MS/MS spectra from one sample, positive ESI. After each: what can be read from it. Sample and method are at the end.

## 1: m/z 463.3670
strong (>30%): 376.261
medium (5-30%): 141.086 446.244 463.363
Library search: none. Candidate ion formulas, none certain: C26H47N4O3+, score 0.09. Retention time: 3.6 min.

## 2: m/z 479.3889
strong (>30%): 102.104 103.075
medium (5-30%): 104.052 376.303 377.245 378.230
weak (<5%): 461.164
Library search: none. Candidate ion formulas, none certain: C33H51O2+, score 0.22; C26H56O5P+, score 0.09. Retention time: 3.9 min.

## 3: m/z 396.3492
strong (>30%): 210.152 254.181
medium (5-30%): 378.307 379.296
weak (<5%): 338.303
Ion formula probably C24H46NO3+. A better scan would help confirm this. Much of the strong signal is not assigned to this ion. Retention time: 4.0 min.

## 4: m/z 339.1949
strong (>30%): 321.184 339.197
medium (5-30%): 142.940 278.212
Likely formula C20H28O3 ([M+Na]+, ion C20H28NaO3+). Likely class: Prenol lipids. Retention time: 4.5 min.
Structure candidates for C20H28O3 [M+Na]+, most likely first: CC(C)(O)c1ccc2c(c1)CCC1C(C)(C(=O)O)CCCC21C, p=0.39 | CC(C)c1ccc2c(c1)C(O)CC1C(C)(C(=O)O)CCCC21C, p=0.05 | none of these, p=0.56

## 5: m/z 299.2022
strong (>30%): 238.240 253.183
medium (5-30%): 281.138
Ion formula C20H27O2+; adduct and structure open. A better scan would help confirm this. Much of the strong signal is not assigned to this ion. Retention time: 4.6 min.

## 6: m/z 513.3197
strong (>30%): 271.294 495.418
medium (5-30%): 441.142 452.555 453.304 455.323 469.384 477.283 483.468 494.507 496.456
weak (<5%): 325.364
Ion formula C26H45N2O8+; adduct and structure open. Another ion of the same compound would help confirm this. Much of the strong signal is not assigned to this ion. Retention time: 4.6 min.

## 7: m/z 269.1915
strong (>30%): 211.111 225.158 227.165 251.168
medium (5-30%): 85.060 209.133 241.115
Ion formula C19H25O+; adduct and structure open. A better scan would help confirm this. Much of the strong signal is not assigned to this ion. Retention time: 5.2 min.

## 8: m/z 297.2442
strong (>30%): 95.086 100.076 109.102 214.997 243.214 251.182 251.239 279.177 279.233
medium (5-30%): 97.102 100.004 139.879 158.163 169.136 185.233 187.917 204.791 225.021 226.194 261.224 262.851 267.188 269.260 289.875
Likely formula C18H32O3 ([M+H]+, ion C18H33O3+). Retention time: 5.2 min.

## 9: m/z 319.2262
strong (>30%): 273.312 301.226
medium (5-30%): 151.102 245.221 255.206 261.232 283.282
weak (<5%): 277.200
Ion formula C18H32NaO3+; adduct and structure open. Another ion of the same compound would help confirm this. Much of the strong signal is not assigned to this ion. Retention time: 5.3 min.

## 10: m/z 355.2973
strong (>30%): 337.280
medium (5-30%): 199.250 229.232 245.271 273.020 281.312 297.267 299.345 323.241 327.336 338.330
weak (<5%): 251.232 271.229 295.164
Ion formula probably C20H39N2O3+. Much of the strong signal is not assigned to this ion. Retention time: 5.3 min.

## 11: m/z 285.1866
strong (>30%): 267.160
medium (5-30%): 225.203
Ion formula C19H25O2+; adduct and structure open. A better scan would help confirm this. Much of the strong signal is not assigned to this ion. Retention time: 5.4 min.

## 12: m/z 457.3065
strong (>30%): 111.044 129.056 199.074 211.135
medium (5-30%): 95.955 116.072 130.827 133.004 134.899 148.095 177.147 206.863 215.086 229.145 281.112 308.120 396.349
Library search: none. Formula: undetermined. Fragments with one fitting formula: 129.056 C6H9O3+, 116.072 C5H10NO2+. Retention time: 6.1 min.

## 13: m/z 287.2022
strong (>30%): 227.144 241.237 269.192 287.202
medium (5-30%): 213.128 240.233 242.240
Ion formula probably C19H27O2+. Retention time: 6.1 min.

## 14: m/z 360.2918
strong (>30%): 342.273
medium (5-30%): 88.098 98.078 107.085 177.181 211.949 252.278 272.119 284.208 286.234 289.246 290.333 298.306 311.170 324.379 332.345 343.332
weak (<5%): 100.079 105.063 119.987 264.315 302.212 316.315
Ion formula probably C23H38NO2+. A better scan would help confirm this. Much of the strong signal is not assigned to this ion. Retention time: 6.4 min.

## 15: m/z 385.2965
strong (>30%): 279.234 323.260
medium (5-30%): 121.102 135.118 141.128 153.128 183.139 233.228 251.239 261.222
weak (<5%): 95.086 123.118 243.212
Likely formula C22H40O5 ([M+H]+, ion C22H41O5+). Retention time: 6.7 min.
Structure candidates for C22H40O5 [M+H]+, most likely first: CCCCCCCC=CC(=O)CCCCCCCC(=O)OCCOCCO (in silico), p=0.09 | CCCCCC=CCC1OC1CCCCCCCC(=O)OCCOCCO (in silico), p=0.04 | none of these, p=0.87

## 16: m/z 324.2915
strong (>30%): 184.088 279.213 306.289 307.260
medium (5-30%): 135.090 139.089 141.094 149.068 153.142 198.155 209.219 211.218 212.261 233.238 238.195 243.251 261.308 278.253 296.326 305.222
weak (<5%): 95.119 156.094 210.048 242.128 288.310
Ion formula probably C20H38NO2+. Much of the strong signal is not assigned to this ion. Retention time: 7.1 min.

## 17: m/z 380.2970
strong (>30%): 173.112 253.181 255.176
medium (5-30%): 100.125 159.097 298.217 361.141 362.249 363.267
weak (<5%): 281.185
Ion formula C26H38NO+; adduct and structure open. A better scan would help confirm this. Retention time: 7.8 min.

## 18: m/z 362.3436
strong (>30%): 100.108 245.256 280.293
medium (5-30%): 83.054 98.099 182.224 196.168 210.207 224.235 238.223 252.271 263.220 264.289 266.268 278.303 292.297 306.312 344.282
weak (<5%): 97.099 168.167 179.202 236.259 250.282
Ion formula probably C24H44NO+. Much of the strong signal is not assigned to this ion. Retention time: 8.0 min.

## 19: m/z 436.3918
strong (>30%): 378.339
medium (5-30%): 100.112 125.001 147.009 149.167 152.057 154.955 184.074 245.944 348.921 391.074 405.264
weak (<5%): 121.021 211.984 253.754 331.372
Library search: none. Candidate ion formulas, none certain: C26H50N3O2+, score 0.10. Fragments with one fitting formula: 100.112 C6H14N+. Retention time: 8.0 min.

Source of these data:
Organism or sample type: Homo sapiens
Instrument: LTQ Orbitrap Velos
Preparation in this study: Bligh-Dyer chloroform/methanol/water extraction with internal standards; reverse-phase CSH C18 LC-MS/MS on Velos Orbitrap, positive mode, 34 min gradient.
Treatment: viral protein NSP9 plasmid
Material: cells
Strain: HEK293T
Time: 48 h
Project: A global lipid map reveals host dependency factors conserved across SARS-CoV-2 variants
